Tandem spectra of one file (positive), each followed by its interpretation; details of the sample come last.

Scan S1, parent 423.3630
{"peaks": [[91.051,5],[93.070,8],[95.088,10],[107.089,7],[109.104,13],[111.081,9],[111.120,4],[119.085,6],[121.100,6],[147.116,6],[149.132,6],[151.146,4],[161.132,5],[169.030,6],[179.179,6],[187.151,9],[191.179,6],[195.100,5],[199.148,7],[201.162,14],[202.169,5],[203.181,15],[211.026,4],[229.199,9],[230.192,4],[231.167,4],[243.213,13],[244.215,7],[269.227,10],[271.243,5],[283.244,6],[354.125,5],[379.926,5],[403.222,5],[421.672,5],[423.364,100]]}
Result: Ion formula probably C30H47O+. A better scan would help confirm this. Elutes at 11.3 min.

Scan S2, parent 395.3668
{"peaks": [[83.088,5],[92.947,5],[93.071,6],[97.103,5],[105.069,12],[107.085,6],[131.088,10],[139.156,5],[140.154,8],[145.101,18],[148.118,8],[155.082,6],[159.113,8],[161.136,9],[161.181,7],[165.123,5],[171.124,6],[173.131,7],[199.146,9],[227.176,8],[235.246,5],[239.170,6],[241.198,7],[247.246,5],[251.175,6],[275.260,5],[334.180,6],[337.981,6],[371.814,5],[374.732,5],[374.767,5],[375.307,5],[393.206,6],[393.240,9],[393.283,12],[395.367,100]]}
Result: Ion formula probably C29H47+. A better scan would help confirm this. Elutes at 11.3 min.

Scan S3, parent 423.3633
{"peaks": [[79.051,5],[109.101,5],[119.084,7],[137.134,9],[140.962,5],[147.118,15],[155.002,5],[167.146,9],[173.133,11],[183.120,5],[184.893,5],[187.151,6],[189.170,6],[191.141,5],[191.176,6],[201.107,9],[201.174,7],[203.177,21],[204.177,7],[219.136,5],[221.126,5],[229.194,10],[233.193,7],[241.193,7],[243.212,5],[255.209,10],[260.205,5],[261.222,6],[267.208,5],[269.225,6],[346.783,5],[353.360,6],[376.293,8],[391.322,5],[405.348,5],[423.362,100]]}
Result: Ion formula probably C30H47O+. A better scan would help confirm this. Elutes at 11.3 min.

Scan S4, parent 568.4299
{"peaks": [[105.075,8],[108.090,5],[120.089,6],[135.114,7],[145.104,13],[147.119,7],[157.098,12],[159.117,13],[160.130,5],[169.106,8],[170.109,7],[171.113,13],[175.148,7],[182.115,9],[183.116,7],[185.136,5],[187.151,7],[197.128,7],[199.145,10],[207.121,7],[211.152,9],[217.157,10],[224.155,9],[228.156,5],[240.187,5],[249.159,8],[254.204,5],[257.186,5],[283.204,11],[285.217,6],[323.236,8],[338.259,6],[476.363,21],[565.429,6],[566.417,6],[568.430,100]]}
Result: Low-mass fragments fit 171.113 C8H15N2O2+, 159.117 C12H15+, 157.098 C7H13N2O2+. Formula: undetermined. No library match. Elutes at 11.3 min.

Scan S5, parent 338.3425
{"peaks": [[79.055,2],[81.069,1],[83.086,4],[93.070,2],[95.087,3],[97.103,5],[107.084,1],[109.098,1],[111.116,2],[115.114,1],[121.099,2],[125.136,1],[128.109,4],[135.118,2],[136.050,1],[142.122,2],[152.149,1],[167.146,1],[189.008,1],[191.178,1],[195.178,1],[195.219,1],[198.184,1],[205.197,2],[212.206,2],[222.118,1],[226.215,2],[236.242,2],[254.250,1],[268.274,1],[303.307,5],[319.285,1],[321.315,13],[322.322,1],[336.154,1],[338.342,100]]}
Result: Ion formula probably C22H44NO+. Elutes at 11.3 min.

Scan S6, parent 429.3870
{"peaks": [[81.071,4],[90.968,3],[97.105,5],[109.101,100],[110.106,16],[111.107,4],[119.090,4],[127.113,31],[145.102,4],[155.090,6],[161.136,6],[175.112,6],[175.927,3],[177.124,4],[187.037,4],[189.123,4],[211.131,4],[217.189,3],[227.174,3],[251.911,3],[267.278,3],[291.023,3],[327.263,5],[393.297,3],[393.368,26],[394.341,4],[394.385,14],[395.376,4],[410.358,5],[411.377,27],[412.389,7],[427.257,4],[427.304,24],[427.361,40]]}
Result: Losses from the precursor: H2O to 411.377. Low-mass fragments fit 109.101 C8H13+. Formula: undetermined. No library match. Elutes at 11.4 min.

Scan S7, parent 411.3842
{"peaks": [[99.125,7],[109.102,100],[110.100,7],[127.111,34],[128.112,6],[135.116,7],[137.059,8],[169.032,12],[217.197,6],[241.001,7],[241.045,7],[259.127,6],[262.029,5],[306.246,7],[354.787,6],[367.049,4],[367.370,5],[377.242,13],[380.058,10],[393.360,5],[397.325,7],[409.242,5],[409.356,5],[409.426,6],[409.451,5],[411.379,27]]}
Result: The ion is C26H51O3+. A better scan would help confirm this. Elutes at 11.4 min.
Assigned peaks: 109.102 = C8H13+; 135.116 = C10H15+; 411.379 = precursor
Structure candidates for C26H50O3 [M+H]+, most likely first: 4-(oxolan-2-yl)butan-2-yl octadecanoate, CCCCCCCCCCCCCCCCCC(=O)OC(C)CCC1CCCO1 (0.11); other (0.89)

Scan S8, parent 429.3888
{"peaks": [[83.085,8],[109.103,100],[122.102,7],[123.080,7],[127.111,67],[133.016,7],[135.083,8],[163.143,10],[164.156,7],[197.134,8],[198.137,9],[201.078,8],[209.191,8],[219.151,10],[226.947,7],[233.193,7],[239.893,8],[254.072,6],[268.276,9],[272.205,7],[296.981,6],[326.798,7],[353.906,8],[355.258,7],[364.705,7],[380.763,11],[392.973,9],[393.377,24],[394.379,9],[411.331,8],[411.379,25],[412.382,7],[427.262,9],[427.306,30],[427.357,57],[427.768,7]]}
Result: Losses from the precursor: H2O to 411.379. Low-mass fragments fit 127.111 C8H15O+, 123.080 C8H11O+, 83.085 C6H11+. Formula: undetermined. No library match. Elutes at 11.4 min.

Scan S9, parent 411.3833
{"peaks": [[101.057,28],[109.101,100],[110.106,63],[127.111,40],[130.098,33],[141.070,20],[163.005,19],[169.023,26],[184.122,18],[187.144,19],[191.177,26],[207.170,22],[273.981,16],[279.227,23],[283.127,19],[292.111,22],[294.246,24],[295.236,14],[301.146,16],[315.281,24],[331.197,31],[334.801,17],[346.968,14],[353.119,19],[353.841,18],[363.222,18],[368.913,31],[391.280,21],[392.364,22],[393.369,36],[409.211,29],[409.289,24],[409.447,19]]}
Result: Ion formula probably C26H51O3+. Much of the strong signal is not assigned to this ion. Elutes at 11.4 min.

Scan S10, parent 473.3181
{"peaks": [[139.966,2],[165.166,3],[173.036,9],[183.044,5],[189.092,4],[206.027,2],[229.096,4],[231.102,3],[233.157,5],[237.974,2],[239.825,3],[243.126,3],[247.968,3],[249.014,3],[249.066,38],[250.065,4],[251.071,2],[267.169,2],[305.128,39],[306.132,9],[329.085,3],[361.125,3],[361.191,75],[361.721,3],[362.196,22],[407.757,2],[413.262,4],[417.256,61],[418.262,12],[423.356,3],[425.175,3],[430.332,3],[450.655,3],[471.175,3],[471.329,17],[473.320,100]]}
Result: C29H46O3P+; most likely C29H45O3P as [M+H]+. No structure assigned. Elutes at 11.4 min.

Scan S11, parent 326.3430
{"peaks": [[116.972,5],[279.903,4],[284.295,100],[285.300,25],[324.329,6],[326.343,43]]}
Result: Ion formula probably C21H44NO+. A better scan would help confirm this. Elutes at 11.4 min.
Assigned peaks: 284.295 = C18H38NO+ (loss of C3H6); 326.343 = precursor

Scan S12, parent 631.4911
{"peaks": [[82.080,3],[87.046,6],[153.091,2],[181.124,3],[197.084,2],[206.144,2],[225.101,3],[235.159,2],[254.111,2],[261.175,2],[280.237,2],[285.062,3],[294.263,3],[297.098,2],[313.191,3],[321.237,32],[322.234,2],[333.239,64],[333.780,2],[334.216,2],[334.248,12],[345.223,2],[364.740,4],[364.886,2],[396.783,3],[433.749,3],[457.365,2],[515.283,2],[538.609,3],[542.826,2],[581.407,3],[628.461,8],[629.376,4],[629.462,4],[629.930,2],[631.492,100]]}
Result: Ion formula probably C37H68NaO6+. Elutes at 11.5 min.
Assigned peaks: 333.239 = C19H34NaO3+; 631.492 = precursor

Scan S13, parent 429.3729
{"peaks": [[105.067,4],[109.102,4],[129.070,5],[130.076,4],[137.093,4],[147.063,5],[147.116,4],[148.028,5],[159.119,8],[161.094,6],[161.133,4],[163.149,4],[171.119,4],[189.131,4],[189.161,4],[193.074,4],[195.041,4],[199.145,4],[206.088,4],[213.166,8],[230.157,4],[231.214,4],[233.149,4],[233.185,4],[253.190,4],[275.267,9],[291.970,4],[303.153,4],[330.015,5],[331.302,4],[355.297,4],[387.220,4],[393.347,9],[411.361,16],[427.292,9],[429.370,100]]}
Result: The ion is C29H49O2+. Elutes at 11.5 min.

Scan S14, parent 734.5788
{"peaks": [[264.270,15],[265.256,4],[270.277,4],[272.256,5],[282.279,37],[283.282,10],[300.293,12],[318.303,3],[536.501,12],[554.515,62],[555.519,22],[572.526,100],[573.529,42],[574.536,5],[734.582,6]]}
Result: C40H80NO10+; most likely C40H79NO10 as [M+H]+. No structure assigned. A better scan would help confirm this. Elutes at 11.6 min.
Assigned peaks: 282.279 = C18H36NO+; 554.515 = C34H68NO4+; 572.526 = C34H70NO5+; 734.582 = precursor

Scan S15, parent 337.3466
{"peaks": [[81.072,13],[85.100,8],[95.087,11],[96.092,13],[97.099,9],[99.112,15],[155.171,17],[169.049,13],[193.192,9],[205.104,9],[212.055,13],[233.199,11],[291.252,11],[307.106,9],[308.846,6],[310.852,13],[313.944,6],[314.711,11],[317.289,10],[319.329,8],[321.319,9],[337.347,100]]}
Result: Ion formula probably C23H45O+. Another ion of the same compound would help confirm this. Elutes at 11.8 min.

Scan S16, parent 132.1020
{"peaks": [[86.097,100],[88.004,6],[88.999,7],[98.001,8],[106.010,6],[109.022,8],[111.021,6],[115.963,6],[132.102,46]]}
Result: Tentatively Leucine, CC(C)CC(N)C(=O)O or a related isomer (C6H13NO2, [M+H]+). Elutes at 11.8 min.
Assigned peaks: 86.097 = C5H12N+ (loss of CH2O2); 132.102 = precursor
Structure candidates for C6H13NO2 [M+H]+, most likely first: Leucine, CC(C)CC(N)C(=O)O (0.51); Isoleucine, CCC(C)C(N)C(=O)O (0.07); other (0.42)

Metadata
Source: Mus musculus
Acquired on: maXis
Preparation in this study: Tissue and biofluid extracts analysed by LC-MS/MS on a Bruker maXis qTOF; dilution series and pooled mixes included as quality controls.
Run details: treatment: poly I:C, no Streptococcus; material: cecum
Project: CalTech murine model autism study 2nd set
